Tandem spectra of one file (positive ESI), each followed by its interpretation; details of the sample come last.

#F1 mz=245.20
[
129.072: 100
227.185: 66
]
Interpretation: Likely inorganic or metal-containing ion. This scan alone may not settle the call. Estimated probability 0.78. It comes off at 14.7 min.

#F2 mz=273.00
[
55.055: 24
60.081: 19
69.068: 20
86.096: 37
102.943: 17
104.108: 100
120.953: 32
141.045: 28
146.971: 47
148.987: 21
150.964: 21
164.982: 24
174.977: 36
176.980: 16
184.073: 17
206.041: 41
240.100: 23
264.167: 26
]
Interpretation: Low-mass fragments fit 60.081 C3H10N+, 55.055 C4H7+. It comes off at 14.7 min.

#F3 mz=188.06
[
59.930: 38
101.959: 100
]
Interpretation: Likely inorganic or metal-containing ion. This scan alone may not settle the call. Estimated probability 0.78. It comes off at 14.7 min.

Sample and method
Sample origin: Mus musculus
Instrument: ABI Sciex 5600 TripleTOF
This injection: treatment: none (chow diet); genotype: Ahr heterozygous (Ahr+/-); material: serum
Study: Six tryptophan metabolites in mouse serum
